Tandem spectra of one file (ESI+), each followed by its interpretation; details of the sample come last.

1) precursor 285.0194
  108.0446 ... 15 = C6H6NO+
  130.0150 ... 7 = C4H5ClN3+ (*Nc1ccc(Cl)nn1)
  156.0107 ... 100 = C6H6NO2S+ (*S(=O)(=O)c1ccc(N)cc1)
  157.0135 ... 8
  285.0195 ... 54 = C10H10ClN4O2S+ (precursor)
Interpretation: [M+H]+ of C10H9ClN4O2S, probably Sulfachloropyridazine, Nc1ccc(S(=O)(=O)Nc2ccc(Cl)nn2)cc1. Retention time: 135 s.
Ranked candidates for C10H9ClN4O2S [M+H]+: 88% Sulfachloropyridazine, Nc1ccc(S(=O)(=O)Nc2ccc(Cl)nn2)cc1; 4% Sulfaclozine, Nc1ccc(S(=O)(=O)Nc2cncc(Cl)n2)cc1; 8% none of these

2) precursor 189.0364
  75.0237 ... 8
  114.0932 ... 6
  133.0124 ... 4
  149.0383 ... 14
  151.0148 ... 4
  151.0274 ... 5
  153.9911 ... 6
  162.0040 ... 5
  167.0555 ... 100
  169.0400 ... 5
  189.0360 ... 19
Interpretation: Reads as siloxane background ion. Retention time: 144 s.

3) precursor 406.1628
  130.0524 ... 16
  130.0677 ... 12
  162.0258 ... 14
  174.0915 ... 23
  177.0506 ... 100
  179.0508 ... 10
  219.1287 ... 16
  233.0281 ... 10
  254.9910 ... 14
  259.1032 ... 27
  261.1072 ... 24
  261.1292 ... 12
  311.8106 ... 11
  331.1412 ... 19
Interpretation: Ion formula probably C24H24NO5+. This scan alone may not settle the call. Much of the strong signal is not assigned to this ion. Retention time: 102 s.

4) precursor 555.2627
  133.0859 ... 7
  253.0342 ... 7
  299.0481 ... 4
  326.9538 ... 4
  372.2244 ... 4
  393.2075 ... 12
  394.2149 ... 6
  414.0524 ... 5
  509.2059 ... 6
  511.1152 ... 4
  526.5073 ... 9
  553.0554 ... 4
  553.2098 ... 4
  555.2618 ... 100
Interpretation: Ion formula C22H44NaO14+; adduct and structure open. This ion alone may not settle the call. Retention time: 101 s.

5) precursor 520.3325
  89.0596 ... 20 = C4H9O2+
  133.0823 ... 31
  177.1100 ... 20
  177.1327 ... 6
  265.1650 ... 6 = C12H25O6+
  285.0309 ... 8
  290.0111 ... 9
  459.2739 ... 11 = C20H43O11+
  495.7483 ... 7
  498.4830 ... 9
  503.3048 ... 100 = C22H47O12+
  504.3063 ... 16
  507.4954 ... 8
  520.3317 ... 71 = C22H50NO12+ (precursor)
Interpretation: [M+NH4]+ of C22H46O12; best candidate, uncertain: undecaethylene glycol, OCCOCCOCCOCCOCCOCCOCCOCCOCCOCCOCCO. Retention time: 136 s.
Ranked candidates for C22H46O12 [M+NH4]+: 52% undecaethylene glycol, OCCOCCOCCOCCOCCOCCOCCOCCOCCOCCOCCO; 48% none of these

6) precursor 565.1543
  283.0583 ... 41 = C16H11O5+
  284.0637 ... 18
  313.0708 ... 100 = C17H13O6+
  314.0730 ... 15
  323.0860 ... 8
  338.0723 ... 9
  343.0762 ... 7
  367.0835 ... 7
  379.0836 ... 14 = C14H19O12+
  397.0898 ... 17 = C21H17O8+
  415.1064 ... 23 = C14H23O14+
  433.1121 ... 93 = C21H21O10+
  434.1149 ... 26
  565.1539 ... 82 = C26H29O14+ (precursor)
Interpretation: [M+H]+ of C26H28O14; a weak lead is O=c1cc(-c2ccc(O)cc2)oc2c(C3OC(CO)C(O)C(O)C3OC3OC(CO)C(O)C3O)c(O)cc(O)c12 or something close to it. Retention time: 136 s.
Ranked candidates for C26H28O14 [M+H]+: 10% Isovitexin 2''-O-arabinoside, O=c1cc(-c2ccc(O)cc2)oc2cc(O)c(C3OC(CO)C(O)C(O)C3OC3OCC(O)C(O)C3O)c(O)c12; 6% O=c1cc(-c2ccc(O)cc2)oc2c(C3OC(CO)C(O)C(O)C3OC3OCC(O)C(O)C3O)c(O)cc(O)c12; 4% O=c1cc(-c2ccc(O)cc2)oc2c(C3OC(CO)C(O)C(O)C3OC3OC(CO)C(O)C3O)c(O)cc(O)c12; 80% none of these

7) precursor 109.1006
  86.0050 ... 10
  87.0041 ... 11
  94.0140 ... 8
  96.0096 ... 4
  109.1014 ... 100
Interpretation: Ion formula probably C8H13+. This scan alone may not settle the call. Retention time: 132 s.

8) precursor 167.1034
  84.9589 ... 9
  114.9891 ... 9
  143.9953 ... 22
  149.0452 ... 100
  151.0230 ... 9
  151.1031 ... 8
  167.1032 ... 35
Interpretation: Reads as siloxane background ion. Retention time: 143 s.

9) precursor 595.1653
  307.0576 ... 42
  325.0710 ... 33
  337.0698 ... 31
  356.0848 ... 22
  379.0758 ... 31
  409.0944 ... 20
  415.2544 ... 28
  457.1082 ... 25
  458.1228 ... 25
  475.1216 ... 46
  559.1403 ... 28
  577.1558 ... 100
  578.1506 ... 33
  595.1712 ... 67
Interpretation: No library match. No confident formula. Precursor loses H2O to 577.1558, 2 H2O to 559.1403. Retention time: 110 s.

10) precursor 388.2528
  88.0783 ... 7
  89.0573 ... 18
  95.0781 ... 4
  133.0843 ... 26 = C6H13O3+ (*CCOCCOCCO)
  177.0542 ... 9 = C10H9O3+
  177.1095 ... 10
  178.0603 ... 4
  221.1390 ... 6
  304.0963 ... 4
  371.2264 ... 100 = C16H35O9+
  372.2319 ... 22
  388.2565 ... 25 = C16H38NO9+ (precursor)
Interpretation: [M+NH4]+ of C16H34O9, probably Octaethylene glycol, OCCOCCOCCOCCOCCOCCOCCOCCO. This scan alone may not settle the call. Retention time: 109 s.
Ranked candidates for C16H34O9 [M+NH4]+: 85% Octaethylene glycol, OCCOCCOCCOCCOCCOCCOCCOCCO; 15% none of these

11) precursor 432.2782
  89.0596 ... 15 = C4H9O2+ (*CCOCCO)
  90.0638 ... 7
  131.0581 ... 4
  133.0846 ... 30 = C6H13O3+ (*CCOCCOCCO)
  161.0983 ... 5
  177.1123 ... 12
  209.9017 ... 5
  221.1380 ... 13 = C10H21O5+ (*CCOCCOCCOCCOCCO)
  309.1895 ... 5
  327.2018 ... 4 = C14H31O8+ (*OCCOCCOCCOCCOCCOCCOCCO)
  415.2518 ... 100 = C18H39O10+
  416.2595 ... 17
  417.2550 ... 12
  432.2846 ... 21
Interpretation: [M+NH4]+ of C18H38O10, probably Nonaethylene glycol, OCCOCCOCCOCCOCCOCCOCCOCCOCCO. Retention time: 118 s.
Ranked candidates for C18H38O10 [M+NH4]+: 85% Nonaethylene glycol, OCCOCCOCCOCCOCCOCCOCCOCCOCCO; 15% none of these

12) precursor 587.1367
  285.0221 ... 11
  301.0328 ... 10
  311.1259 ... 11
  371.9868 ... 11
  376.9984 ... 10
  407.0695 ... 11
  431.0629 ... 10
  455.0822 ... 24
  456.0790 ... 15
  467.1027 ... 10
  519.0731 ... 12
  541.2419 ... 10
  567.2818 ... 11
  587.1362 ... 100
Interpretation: Ion formula probably C26H28NaO14+. This scan alone may not settle the call. Retention time: 137 s.

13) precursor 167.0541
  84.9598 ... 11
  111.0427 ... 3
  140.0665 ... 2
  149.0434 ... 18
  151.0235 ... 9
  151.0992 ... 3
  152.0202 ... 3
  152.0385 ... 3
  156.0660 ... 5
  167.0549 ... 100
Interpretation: Ion formula probably C5H11O6+. This scan alone may not settle the call. Retention time: 144 s.

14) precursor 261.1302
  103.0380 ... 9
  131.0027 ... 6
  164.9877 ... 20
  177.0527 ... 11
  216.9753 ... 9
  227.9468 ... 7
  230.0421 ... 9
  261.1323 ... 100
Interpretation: Ion formula probably C10H22NaO6+. This ion alone may not settle the call. Retention time: 82 s.

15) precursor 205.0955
  118.0673 ... 4
  132.0784 ... 8
  144.0787 ... 8 = C10H10N+
  146.0604 ... 12 = C9H8NO+
  147.0698 ... 7
  158.0775 ... 4
  159.0915 ... 6 = C10H11N2+ tryptophan immonium
  170.0585 ... 17 = C11H8NO+
  188.0684 ... 100 = C11H10NO2+
  189.0727 ... 15
  205.0965 ... 25 = C11H13N2O2+ (precursor)
Interpretation: [M+H]+ of C11H12N2O2, probably Tryptophan, NC(Cc1c[nH]c2ccccc12)C(=O)O. This scan alone may not settle the call. Retention time: 77 s.
Ranked candidates for C11H12N2O2 [M+H]+: 72% Tryptophan, NC(Cc1c[nH]c2ccccc12)C(=O)O; 28% none of these

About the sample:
Organism: Citrus sinensis
Acquired on: maXis 4G
Study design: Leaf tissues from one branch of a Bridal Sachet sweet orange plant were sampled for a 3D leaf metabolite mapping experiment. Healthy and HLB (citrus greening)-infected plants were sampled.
Sample metadata: material: leaf; extract: ethanol (100%)
Title: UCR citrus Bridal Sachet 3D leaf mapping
Keywords: citrus, orange, HLB, greening, leaf
